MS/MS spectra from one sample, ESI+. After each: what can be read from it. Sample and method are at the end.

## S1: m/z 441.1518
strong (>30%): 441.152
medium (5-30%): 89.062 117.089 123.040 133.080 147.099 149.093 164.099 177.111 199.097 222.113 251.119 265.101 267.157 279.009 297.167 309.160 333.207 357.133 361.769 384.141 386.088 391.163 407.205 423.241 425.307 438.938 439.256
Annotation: Tentative composition C22H26NaO8+. This ion alone may not settle the call. Retention 225 s.

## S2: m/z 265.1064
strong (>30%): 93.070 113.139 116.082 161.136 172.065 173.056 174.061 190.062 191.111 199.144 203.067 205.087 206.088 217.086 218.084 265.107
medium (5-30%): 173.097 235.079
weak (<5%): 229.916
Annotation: Tentative composition C14H17O5+. This scan alone may not settle the call. Retention 225 s.

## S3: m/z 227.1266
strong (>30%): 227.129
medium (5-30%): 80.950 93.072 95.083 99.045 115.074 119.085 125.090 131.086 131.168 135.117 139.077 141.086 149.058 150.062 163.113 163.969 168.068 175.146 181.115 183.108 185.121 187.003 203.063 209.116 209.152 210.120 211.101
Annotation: Ion formula C12H19O4+; adduct and structure open. This scan alone may not settle the call. Retention 229 s.

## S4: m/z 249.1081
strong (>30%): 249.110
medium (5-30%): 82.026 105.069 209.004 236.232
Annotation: Ion formula C12H18NaO4+; adduct and structure open. This ion alone may not settle the call. Retention 229 s.

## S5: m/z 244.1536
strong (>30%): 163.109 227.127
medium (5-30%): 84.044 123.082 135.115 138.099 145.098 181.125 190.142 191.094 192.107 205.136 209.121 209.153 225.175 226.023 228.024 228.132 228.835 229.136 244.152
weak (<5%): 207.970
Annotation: Tentative composition C12H22NO4+. Some main peaks are unassigned, so the spectrum may be mixed. Retention 229 s.

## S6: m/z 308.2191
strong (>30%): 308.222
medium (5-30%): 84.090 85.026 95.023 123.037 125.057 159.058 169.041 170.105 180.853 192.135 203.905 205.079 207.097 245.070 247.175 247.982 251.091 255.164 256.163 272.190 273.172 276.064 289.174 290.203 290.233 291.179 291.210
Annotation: Ion formula C18H30NO3+; adduct and structure open. This scan alone may not settle the call. Some main peaks are unassigned, so the spectrum may be mixed. Retention 229 s.

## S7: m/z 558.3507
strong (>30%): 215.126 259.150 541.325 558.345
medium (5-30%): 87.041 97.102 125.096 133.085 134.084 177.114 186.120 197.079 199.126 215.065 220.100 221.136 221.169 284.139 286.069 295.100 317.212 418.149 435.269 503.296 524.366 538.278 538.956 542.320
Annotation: Ion formula C25H52NO12+; adduct and structure open. This scan alone may not settle the call. Retention 236 s.

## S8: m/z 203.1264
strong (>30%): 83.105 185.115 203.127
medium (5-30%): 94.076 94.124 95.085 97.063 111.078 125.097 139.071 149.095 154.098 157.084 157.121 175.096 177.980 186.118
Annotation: Ion formula C10H19O4+; adduct and structure open. This scan alone may not settle the call. Retention 240 s.

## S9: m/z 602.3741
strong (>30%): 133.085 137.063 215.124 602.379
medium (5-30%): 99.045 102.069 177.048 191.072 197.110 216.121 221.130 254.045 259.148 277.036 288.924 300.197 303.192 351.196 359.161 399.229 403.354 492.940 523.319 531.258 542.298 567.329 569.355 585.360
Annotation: Ion formula C27H56NO13+; adduct and structure open. This scan alone may not settle the call. Retention 240 s.

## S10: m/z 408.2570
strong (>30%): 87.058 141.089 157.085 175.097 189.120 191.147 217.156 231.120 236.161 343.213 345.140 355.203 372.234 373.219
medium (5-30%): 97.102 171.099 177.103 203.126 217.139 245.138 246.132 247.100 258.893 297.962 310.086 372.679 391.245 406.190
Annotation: Precursor loses H2O + NH3 to 373.219, 2 H2O to 372.234. Low-mass fragments fit 97.102 C7H13+. Retention 240 s.

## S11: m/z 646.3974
strong (>30%): 215.126 [C11H19O4+] 259.156 646.398 [C29H60NO14+ precursor]
medium (5-30%): 97.096 123.117 [C9H15+] 133.086 [C6H13O3+] 140.065 177.112 [C8H17O4+] 189.121 215.193 216.128 260.155 286.160 [C21H20N+] 303.177 [C22H23O+] 304.179 305.184 322.809 335.191 365.191 382.222 464.955 465.234 467.101 611.359 [C29H55O13+] 626.716 626.776 629.375 [C29H57O14+] 630.381
Annotation: Tentative composition C29H60NO14+. This spectrum alone may not be enough to confirm it. Estimated probability 0.61. Retention 242 s.

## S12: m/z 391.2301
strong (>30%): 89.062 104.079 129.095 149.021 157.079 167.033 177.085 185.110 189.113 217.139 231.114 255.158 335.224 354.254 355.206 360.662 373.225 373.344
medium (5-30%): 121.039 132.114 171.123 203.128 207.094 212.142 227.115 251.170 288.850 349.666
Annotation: Tentative composition C20H33F2O5+. This scan alone may not settle the call. Some main peaks are unassigned, so the spectrum may be mixed. Retention 243 s.

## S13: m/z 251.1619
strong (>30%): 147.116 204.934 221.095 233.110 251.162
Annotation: Ion formula C15H23O3+; adduct and structure open. This scan alone may not settle the call. Retention 245 s.

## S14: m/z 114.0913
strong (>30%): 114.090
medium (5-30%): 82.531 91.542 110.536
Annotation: Tentative composition C6H12NO+. This scan alone may not settle the call. Retention 246 s.

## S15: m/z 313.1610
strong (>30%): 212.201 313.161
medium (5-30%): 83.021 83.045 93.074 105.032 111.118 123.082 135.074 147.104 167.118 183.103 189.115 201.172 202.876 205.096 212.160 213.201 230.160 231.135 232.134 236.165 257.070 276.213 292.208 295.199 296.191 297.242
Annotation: Tentative composition C14H26NaO6+. This ion alone may not settle the call. Some main peaks are unassigned, so the spectrum may be mixed. Retention 248 s.

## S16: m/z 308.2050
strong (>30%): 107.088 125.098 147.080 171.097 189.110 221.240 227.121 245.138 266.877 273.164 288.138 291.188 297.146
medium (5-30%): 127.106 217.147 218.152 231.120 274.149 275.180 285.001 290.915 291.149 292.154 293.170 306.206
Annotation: Tentative composition C14H30NO6+. This scan alone may not settle the call. Some main peaks are unassigned, so the spectrum may be mixed. Retention 249 s.

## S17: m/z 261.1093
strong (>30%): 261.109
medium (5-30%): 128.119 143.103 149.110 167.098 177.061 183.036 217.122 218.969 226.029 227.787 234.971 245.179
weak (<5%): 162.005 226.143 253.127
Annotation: Tentative composition C13H18NaO4+. This scan alone may not settle the call. Retention 250 s.

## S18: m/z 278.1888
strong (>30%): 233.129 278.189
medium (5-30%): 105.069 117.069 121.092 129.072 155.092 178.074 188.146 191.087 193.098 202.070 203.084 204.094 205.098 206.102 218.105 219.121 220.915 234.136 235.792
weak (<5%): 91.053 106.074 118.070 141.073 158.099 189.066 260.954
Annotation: Ion formula C20H24N+; adduct and structure open. Retention 250 s.

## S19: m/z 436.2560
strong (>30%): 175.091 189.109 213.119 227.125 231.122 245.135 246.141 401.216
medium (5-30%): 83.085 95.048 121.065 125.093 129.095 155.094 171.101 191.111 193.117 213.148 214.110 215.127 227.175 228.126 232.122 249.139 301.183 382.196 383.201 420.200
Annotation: Ion formula C20H38NO9+; adduct and structure open. This scan alone may not settle the call. Some main peaks are unassigned, so the spectrum may be mixed. Retention 251 s.

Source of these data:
Sample origin: Homo sapiens
Mass spectrometer: maXis
Study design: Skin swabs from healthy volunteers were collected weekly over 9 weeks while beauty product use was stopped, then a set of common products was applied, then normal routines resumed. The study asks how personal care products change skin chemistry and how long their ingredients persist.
Treatment: no beauty products
Material: skin swab, Face
Time: week 1.5
Method: C18 positive ESI, maXis Q-TOF
Clinical group: healthy
Dataset: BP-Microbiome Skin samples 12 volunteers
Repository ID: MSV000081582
